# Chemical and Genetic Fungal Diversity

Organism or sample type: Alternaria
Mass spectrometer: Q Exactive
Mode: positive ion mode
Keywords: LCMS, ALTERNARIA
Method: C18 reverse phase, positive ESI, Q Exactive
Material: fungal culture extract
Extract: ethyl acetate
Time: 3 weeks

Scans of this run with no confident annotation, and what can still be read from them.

{"title": 1, "rt_seconds": 534, "pepmass": 575.4659, "charge": "1+", "peak_list": {"95.0854": [100, "C7H11+"],"81.0698": [99, "C6H9+"],"67.0543": [67, "C5H7+"],"109.1011": [62, "C8H13+"],"277.2159": [45, "C18H29O2+"],"83.0854": [37, "C6H11+"],"71.0855": [37, "C5H11+"],"121.1011": 36,"57.0701": [35, "C4H9+"],"69.0699": [33, "C5H9+"],"93.0698": [32, "C7H9+"],"123.1167": [32, "C9H15+"],"107.0854": [26, "C8H11+"],"97.1011": [26, "C7H13+"],"295.2266": [23, "C18H31O3+"],"86.0600": 22,"79.0541": [21, "C6H7+"],"133.1010": [21, "C10H13+"]}}
-> Best ion formula, uncertain: C36H63O5+.

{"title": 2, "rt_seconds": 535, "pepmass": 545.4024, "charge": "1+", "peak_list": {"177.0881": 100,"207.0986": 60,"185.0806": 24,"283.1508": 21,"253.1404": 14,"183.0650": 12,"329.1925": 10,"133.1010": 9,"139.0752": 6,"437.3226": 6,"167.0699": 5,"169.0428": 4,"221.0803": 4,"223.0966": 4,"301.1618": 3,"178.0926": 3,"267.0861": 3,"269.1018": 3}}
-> Small ions: 139.0752 C8H11O2+, 133.1010 C10H13+. No confident formula. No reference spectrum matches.

{"title": 3, "rt_seconds": 535, "pepmass": 450.4296, "charge": "1+", "peak_list": {"368.3515": [100, "C23H46NO2+ (loss of C6H10)"],"394.3671": [83, "C25H48NO2+ (loss of C4H8)"],"311.2940": [66, "C20H39O2+"],"128.1068": [54, "C7H14NO+"],"450.4305": [30, "precursor"],"409.3083": 30,"102.0912": [22, "C5H12NO+"],"69.0699": [15, "C5H9+"],"369.3546": 15,"395.3707": 15,"95.0855": [9, "C7H11+"],"81.0698": [9, "C6H9+"],"312.2985": 8,"57.0702": [6, "C4H9+"],"83.0856": [6, "C6H11+"],"72.0443": [6, "C3H6NO+"],"410.3120": 5,"109.1012": [5, "C8H13+"]}}
-> Ion formula C29H56NO2+; adduct and structure open. This scan alone may not settle the call.

{"title": 4, "rt_seconds": 535, "pepmass": 615.4571, "charge": "1+", "peak_list": {"615.4568": [100, "precursor"],"337.2346": [34, "C18H34NaO4+"],"81.0698": [13, "C6H9+"],"95.0854": [11, "C7H11+"],"67.0542": [10, "C5H7+"],"335.2583": [7, "C21H35O3+"],"109.1010": [6, "C8H13+"],"335.2188": [6, "C18H32NaO4+"],"93.0697": [5, "C7H9+"],"121.1011": 4,"261.2209": [4, "C18H29O+"],"337.2731": [4, "C21H37O3+"],"107.0853": [4, "C8H11+"],"135.1166": [3, "C10H15+"],"123.1166": [3, "C9H15+"],"338.2382": 3,"83.0854": [3, "C6H11+"],"69.0698": [3, "C5H9+"]}}
-> Likely formula C36H64O6 ([M+Na]+, ion C36H64NaO6+). This scan alone may not settle the call.

{"title": 5, "rt_seconds": 535, "pepmass": 665.4952, "charge": "1+", "peak_list": {"283.2625": [100, "C18H35O2+"],"525.3903": 78,"353.2291": [72, "C18H34NaO5+"],"215.1274": [63, "C11H19O4+"],"409.2552": [47, "C21H38NaO6+"],"59.0494": [33, "C3H7O+"],"284.2664": 31,"337.2725": [26, "C21H37O3+"],"95.0854": [24, "C7H11+"],"526.3917": 19,"81.0698": [17, "C6H9+"],"67.0542": [15, "C5H7+"],"57.0337": [14, "C3H5O+"],"57.0701": [14, "C4H9+"],"109.1010": [14, "C8H13+"],"83.0856": [12, "C6H11+"],"216.1303": 12,"117.0907": [11, "C6H13O2+"]}}
-> Best ion formula, uncertain: C37H70NaO8+.

{"title": 6, "rt_seconds": 536, "pepmass": 925.4379, "charge": "1+", "peak_list": {"925.4383": [100, "precursor"],"109.0283": [48, "C6H5O2+"],"99.0803": [26, "C6H11O+"],"71.0855": [24, "C5H11+"],"127.0388": [17, "C6H7O3+"],"865.4159": [12, "C42H66NaO17+ (loss of C2H4O2)"],"169.0493": [9, "C8H9O4+"],"809.3541": [9, "C38H58NaO17+"],"81.0334": [7, "C5H5O+"],"97.0283": [6, "C5H5O2+"],"139.0387": [4, "C7H7O3+"],"483.2198": [3, "C22H36NaO10+"],"307.1145": [3, "C14H20NaO6+"],"866.4191": 3,"749.3329": [3, "C36H54NaO15+"],"651.2602": [2, "C30H44NaO14+"],"810.3596": 2,"367.1353": [2, "C16H24NaO8+"]}}
-> Best ion formula, uncertain: C44H70NaO19+.

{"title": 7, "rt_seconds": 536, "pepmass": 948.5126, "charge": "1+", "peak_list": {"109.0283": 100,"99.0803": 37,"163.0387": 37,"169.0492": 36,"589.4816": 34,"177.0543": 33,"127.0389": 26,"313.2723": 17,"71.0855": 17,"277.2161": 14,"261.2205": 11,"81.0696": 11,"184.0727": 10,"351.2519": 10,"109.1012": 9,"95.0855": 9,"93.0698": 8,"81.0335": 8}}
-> Small ions: 169.0492 C8H9O4+, 127.0389 C6H7O3+, 109.1012 C8H13+, 109.0283 C6H5O2+, 99.0803 C6H11O+, 95.0855 C7H11+, 93.0698 C7H9+, 81.0696 C6H9+, 81.0335 C5H5O+, 71.0855 C5H11+. No confident formula. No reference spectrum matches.

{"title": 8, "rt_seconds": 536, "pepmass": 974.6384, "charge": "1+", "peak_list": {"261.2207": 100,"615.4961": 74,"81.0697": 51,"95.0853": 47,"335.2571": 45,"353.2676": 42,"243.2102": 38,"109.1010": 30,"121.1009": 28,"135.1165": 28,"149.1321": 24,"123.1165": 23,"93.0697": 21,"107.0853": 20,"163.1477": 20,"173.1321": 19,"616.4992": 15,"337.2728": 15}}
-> Small ions: 173.1321 C13H17+, 163.1477 C12H19+, 149.1321 C11H17+, 135.1165 C10H15+, 123.1165 C9H15+, 109.1010 C8H13+, 107.0853 C8H11+, 95.0853 C7H11+, 93.0697 C7H9+, 81.0697 C6H9+. No confident formula. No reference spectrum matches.

{"title": 9, "rt_seconds": 537, "pepmass": 386.2681, "charge": "1+", "peak_list": {"386.2682": [100, "precursor"],"214.1070": 89,"368.2578": [56, "C24H34NO2+ (loss of H2O)"],"170.1173": [42, "C9H16NO2+"],"173.1322": [25, "C13H17+"],"196.1330": [24, "C11H18NO2+"],"191.1792": [16, "C14H23+"],"175.1479": [11, "C13H19+"],"369.2608": 8,"95.0854": [8, "C7H11+"],"196.0965": [8, "C10H14NO3+"],"199.1480": [7, "C15H19+"],"119.0852": [6, "C9H11+"],"182.1174": [5, "C10H16NO2+"],"187.1479": [5, "C14H19+"],"215.1106": 5,"189.1638": [5, "C14H21+"],"358.2738": [5, "C23H36NO2+ (loss of CO)"]}}
-> Likely formula C24H35NO3 ([M+H]+, ion C24H36NO3+).

{"title": 10, "rt_seconds": 537, "pepmass": 698.5394, "charge": "1+", "peak_list": {"311.2938": [100, "C20H39O2+"],"89.0595": [12, "C4H9O2+"],"312.2971": 11,"133.0858": [9, "C6H13O3+"],"177.1119": 3}}
-> Likely CCCCCCCCCCCCCCCCCC(=O)OCCOCCOCCOCCOCCOCCOCCOCCOCCO or a close isomer (C36H72O11, [M+NH4]+).
Possible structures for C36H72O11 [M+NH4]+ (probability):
  CCCCCCCCCCCCCCCCCC(=O)OCCOCCOCCOCCOCCOCCOCCOCCOCCO (0.74)
  other (0.26)

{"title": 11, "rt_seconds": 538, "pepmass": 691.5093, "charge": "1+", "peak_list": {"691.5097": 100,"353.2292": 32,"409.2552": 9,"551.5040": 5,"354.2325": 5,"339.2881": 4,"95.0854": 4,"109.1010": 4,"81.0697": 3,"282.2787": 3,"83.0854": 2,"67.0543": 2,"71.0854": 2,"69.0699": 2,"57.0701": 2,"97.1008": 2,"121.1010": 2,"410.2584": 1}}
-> Best ion formula, uncertain: C36H71N2O10+. Another ion of the same compound would help confirm this.

{"title": 12, "rt_seconds": 539, "pepmass": 582.5556, "charge": "1+", "peak_list": {"582.5553": [100, "precursor"],"184.1693": [94, "C11H22NO+"],"170.1536": [6, "C10H20NO+"],"382.3669": [5, "C24H48NO2+"],"185.1726": 4,"200.1642": [4, "C11H22NO2+"],"127.1115": [4, "C8H15O+"],"565.5302": 3,"72.0807": 2,"564.5444": 2}}
-> Best ion formula, uncertain: C35H72N3O3+. This scan alone may not settle the call.

{"title": 13, "rt_seconds": 540, "pepmass": 640.4892, "charge": "1+", "peak_list": {"640.4896": [100, "precursor"],"335.2186": [39, "C18H32NaO4+"],"317.2079": [5, "C18H30NaO3+"],"336.2220": 4,"306.2787": [3, "C20H36NO+"],"89.0596": 2,"396.3836": [2, "C25H50NO2+"],"81.0697": [2, "C6H9+"],"283.2621": [2, "C18H35O2+"],"95.0854": [2, "C7H11+"],"312.2967": 1,"123.1163": 1,"344.2569": 1,"57.0701": 1,"311.2947": 1,"71.0856": 1,"200.1637": 1,"109.1007": 1}}
-> Best ion formula, uncertain: C38H67NNaO5+.

{"title": 14, "rt_seconds": 540, "pepmass": 596.4876, "charge": "1+", "peak_list": {"396.3827": [100, "C25H50NO2+"],"596.4874": [68, "precursor"],"339.3250": [45, "C22H43O2+"],"123.1166": [44, "C9H15+"],"102.0912": [33, "C5H12NO+"],"81.0698": [21, "C6H9+"],"397.3862": 13,"95.0854": [11, "C7H11+"],"84.0807": [7, "C5H10N+"],"67.0543": [7, "C5H7+"],"109.1010": [5, "C8H13+"],"279.2314": [5, "C18H31O2+"],"62.0602": [5, "C2H8NO+"],"340.3284": 5,"422.3983": [4, "C27H52NO2+"],"121.1010": 4,"57.0701": 4,"69.0699": 3}}
-> Likely formula C35H65NO6 ([M+H]+, ion C35H66NO6+).
Possible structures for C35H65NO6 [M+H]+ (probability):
  CCCCCCCCCCCCCCCCCCCC(=O)OCCN1C(C)(C)CC(OC(=O)CCC(=O)O)CC1(C)C (in silico) (0.15)
  other (0.85)

{"title": 15, "rt_seconds": 541, "pepmass": 669.4674, "charge": "1+", "peak_list": {"669.4686": [100, "precursor"],"333.2030": [26, "C18H30NaO4+"],"317.2081": [7, "C18H30NaO3+"],"529.4222": [4, "C32H58NaO4+"],"373.2341": [3, "C21H34NaO4+"],"337.2726": [3, "C21H37O3+"],"81.0697": [3, "C6H9+"],"95.0854": [3, "C7H11+"],"334.2059": 3,"389.2291": [3, "C21H34NaO5+"],"336.1432": 2,"67.0543": [2, "C5H7+"],"109.1010": [2, "C8H13+"],"246.1485": 2,"69.0699": [2, "C5H9+"],"244.1327": 2,"60.0446": 1,"319.2247": [1, "C18H32NaO3+"]}}
-> Best ion formula, uncertain: C39H66NaO7+.
